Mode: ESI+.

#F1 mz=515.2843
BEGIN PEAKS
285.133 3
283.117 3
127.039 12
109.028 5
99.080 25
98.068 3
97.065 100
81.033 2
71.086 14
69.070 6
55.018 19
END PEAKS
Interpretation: Ranked ion formulas (unconfirmed): C26H43O10+ (96% of fragment height). Assuming C26H43O10+: main product ions: 99.080 C6H11O+, 97.065 C6H9O+, 55.018 C3H3O+. It comes off at 464 s.

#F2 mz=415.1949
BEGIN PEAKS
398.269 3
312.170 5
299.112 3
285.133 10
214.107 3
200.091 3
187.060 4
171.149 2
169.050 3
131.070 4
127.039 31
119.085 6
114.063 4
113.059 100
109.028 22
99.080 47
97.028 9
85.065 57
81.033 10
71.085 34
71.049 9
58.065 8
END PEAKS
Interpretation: Ranked ion formulas (unconfirmed): C20H31O9+ (85% of fragment height). Top candidate: [M+H]+ of C20H30O9. Assuming C20H31O9+: peaks explained: 113.059 C6H9O2+, 85.065 C5H9O+. It comes off at 471 s.

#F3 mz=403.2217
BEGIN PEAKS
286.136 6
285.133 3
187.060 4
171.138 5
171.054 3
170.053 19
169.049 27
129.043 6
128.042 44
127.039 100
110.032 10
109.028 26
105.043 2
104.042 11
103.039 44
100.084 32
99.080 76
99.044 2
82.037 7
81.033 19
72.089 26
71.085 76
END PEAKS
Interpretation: Small ions: 169.049 C8H9O4+, 127.039 C6H7O3+, 103.039 C4H7O3+, 99.080 C6H11O+, 71.085 C5H11+. Ranked ion formulas (unconfirmed): C22H31N2O5+ (61% of fragment height). It comes off at 489 s.

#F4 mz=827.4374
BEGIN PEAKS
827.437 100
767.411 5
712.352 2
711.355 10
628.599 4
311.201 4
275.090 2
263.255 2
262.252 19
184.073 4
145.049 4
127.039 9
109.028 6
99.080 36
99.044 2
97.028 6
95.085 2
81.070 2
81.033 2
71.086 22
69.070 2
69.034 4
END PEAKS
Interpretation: Small ions: 127.039 C6H7O3+, 109.028 C6H5O2+, 99.080 C6H11O+, 97.028 C5H5O2+, 71.086 C5H11+. It comes off at 492 s.

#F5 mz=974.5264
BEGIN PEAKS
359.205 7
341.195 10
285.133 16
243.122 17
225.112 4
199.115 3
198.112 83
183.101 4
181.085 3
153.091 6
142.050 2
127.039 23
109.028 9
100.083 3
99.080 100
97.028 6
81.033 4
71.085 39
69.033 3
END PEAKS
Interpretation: Small ions: 127.039 C6H7O3+, 109.028 C6H5O2+, 99.080 C6H11O+, 97.028 C5H5O2+, 71.085 C5H11+. It comes off at 461 s.

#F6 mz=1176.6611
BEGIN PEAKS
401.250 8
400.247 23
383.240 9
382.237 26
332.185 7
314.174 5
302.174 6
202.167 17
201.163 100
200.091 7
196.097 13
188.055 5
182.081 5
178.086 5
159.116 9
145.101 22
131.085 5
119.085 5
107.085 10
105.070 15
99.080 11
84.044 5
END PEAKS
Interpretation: Small ions: 159.116 C12H15+, 145.101 C11H13+, 107.085 C8H11+, 105.070 C8H9+, 99.080 C6H11O+. It comes off at 463 s.

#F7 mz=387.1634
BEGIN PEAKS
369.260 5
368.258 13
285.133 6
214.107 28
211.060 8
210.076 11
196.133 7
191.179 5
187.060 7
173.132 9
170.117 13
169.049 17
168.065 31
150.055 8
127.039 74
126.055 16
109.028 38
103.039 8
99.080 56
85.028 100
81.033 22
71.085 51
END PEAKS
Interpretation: Fragment formulas: 127.039 C6H7O3+, 109.028 C6H5O2+, 99.080 C6H11O+, 85.028 C4H5O2+, 81.033 C5H5O+, 71.085 C5H11+. Best ion formula, uncertain: C18H27O9+. (p = 0.63). It comes off at 480 s.

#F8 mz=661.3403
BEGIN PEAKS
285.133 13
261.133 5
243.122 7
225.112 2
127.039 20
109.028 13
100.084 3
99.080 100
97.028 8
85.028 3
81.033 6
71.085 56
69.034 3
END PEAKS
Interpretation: Small ions: 127.039 C6H7O3+, 109.028 C6H5O2+, 99.080 C6H11O+, 97.028 C5H5O2+, 71.085 C5H11+. Ranked ion formulas (unconfirmed): C32H53O14+ (90% of fragment height). It comes off at 463 s.

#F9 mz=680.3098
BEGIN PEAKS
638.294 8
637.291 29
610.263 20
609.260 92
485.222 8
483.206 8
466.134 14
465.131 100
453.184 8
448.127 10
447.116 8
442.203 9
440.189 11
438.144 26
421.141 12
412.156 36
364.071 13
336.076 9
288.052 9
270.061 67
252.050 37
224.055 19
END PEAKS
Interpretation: No annotation. It comes off at 475 s.

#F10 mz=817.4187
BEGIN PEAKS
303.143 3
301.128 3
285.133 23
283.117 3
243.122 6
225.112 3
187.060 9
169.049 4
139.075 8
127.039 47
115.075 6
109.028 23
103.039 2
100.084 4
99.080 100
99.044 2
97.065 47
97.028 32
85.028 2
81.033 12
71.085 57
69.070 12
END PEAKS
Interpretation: Small ions: 127.039 C6H7O3+, 99.080 C6H11O+, 97.065 C6H9O+, 97.028 C5H5O2+, 71.085 C5H11+. It comes off at 464 s.

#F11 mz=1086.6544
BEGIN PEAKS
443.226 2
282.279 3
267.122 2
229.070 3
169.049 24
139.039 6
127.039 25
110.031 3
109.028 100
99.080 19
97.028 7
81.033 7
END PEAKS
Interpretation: Small ions: 127.039 C6H7O3+, 109.028 C6H5O2+, 99.080 C6H11O+, 97.028 C5H5O2+, 81.033 C5H5O+. It comes off at 477 s.

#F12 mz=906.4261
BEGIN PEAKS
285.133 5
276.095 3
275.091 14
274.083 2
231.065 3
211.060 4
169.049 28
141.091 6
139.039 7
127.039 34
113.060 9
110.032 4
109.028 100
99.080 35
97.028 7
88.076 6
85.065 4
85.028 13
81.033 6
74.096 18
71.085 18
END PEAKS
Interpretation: Small ions: 169.049 C8H9O4+, 127.039 C6H7O3+, 109.028 C6H5O2+, 99.080 C6H11O+, 74.096 C4H12N+. It comes off at 489 s.

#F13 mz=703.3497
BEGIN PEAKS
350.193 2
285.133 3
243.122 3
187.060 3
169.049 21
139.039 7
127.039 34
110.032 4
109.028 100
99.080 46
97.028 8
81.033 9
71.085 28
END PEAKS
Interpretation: Small ions: 169.049 C8H9O4+, 127.039 C6H7O3+, 109.028 C6H5O2+, 99.080 C6H11O+, 71.085 C5H11+. Ranked ion formulas (unconfirmed): C32H56NaO15+ (92% of fragment height); C34H55O15+ (92% of fragment height). It comes off at 486 s.

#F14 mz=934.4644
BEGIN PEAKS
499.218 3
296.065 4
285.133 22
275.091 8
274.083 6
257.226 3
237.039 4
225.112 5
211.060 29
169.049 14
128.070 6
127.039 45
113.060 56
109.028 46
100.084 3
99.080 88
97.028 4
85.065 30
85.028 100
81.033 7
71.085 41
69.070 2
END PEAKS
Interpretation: Fragments: 127.039 C6H7O3+, 113.060 C6H9O2+, 109.028 C6H5O2+, 99.080 C6H11O+, 85.028 C4H5O2+, 71.085 C5H11+. Best ion formula, uncertain: C44H72NO20+. (p = 0.58). It comes off at 475 s.

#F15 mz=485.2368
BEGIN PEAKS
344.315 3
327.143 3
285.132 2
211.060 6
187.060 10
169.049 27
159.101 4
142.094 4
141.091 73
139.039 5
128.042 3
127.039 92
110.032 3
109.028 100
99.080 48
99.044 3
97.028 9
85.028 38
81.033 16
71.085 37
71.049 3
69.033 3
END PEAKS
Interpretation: Main product ions: 141.091 C8H13O2+, 127.039 C6H7O3+, 109.028 C6H5O2+. Best ion formula, uncertain: C24H37O10+. (p = 0.83). It comes off at 491 s.

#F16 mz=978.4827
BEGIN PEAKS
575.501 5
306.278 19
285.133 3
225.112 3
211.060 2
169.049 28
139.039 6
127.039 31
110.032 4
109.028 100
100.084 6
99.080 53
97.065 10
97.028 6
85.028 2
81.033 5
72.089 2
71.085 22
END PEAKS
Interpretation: Small ions: 169.049 C8H9O4+, 127.039 C6H7O3+, 109.028 C6H5O2+, 99.080 C6H11O+, 71.085 C5H11+. It comes off at 492 s.

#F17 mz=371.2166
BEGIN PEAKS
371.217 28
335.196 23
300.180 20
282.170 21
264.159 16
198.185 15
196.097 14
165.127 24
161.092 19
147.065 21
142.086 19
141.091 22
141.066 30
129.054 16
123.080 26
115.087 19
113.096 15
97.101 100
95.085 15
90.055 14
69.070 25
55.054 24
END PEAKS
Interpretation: Precursor loses 2 H2O to 335.196. Best ion formula, uncertain: C18H31N2O6+. Another ion of the same compound would help confirm this. (p = 0.71). It comes off at 454 s.

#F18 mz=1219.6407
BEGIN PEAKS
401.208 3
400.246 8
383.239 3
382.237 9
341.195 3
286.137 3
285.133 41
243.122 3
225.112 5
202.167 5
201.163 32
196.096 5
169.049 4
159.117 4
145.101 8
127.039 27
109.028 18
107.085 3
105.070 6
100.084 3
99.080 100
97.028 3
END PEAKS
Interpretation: Small ions: 145.101 C11H13+, 127.039 C6H7O3+, 109.028 C6H5O2+, 105.070 C8H9+, 99.080 C6H11O+. It comes off at 494 s.

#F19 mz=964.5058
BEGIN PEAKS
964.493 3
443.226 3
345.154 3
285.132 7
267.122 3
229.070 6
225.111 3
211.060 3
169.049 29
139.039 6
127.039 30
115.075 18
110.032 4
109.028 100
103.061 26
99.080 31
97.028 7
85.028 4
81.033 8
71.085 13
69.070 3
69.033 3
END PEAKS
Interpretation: Small ions: 127.039 C6H7O3+, 115.075 C6H11O2+, 109.028 C6H5O2+, 99.080 C6H11O+, 71.085 C5H11+. It comes off at 484 s.

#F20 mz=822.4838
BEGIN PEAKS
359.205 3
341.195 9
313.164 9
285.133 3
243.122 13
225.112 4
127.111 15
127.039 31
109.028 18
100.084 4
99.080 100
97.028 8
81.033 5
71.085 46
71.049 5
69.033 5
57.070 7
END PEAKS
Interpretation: Small ions: 127.111 C8H15O+, 127.039 C6H7O3+, 109.028 C6H5O2+, 99.080 C6H11O+, 71.085 C5H11+. It comes off at 490 s.

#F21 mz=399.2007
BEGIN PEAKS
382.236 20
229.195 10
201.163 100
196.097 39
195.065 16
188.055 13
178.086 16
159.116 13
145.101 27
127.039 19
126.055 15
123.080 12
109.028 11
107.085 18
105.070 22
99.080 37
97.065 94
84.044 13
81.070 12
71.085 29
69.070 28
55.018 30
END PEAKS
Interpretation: Small ions: 99.080 C6H11O+, 97.065 C6H9O+, 71.085 C5H11+, 69.070 C5H9+, 55.018 C3H3O+. It comes off at 488 s.

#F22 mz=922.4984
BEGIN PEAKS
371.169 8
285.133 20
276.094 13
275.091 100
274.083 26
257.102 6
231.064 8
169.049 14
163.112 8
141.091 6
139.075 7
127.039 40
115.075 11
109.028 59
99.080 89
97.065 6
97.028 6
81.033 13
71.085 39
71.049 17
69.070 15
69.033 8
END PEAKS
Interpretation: Small ions: 127.039 C6H7O3+, 109.028 C6H5O2+, 99.080 C6H11O+, 71.085 C5H11+, 71.049 C4H7O+. It comes off at 466 s.

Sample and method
Organism: Alternaria
MS platform: Q Exactive
Preparation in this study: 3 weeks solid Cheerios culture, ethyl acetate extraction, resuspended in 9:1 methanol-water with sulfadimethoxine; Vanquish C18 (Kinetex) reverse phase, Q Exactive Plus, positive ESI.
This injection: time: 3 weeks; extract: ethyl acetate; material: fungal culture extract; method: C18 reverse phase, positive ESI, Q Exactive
Data set: Chemical and Genetic Fungal Diversity
Keywords: LCMS, ALTERNARIA
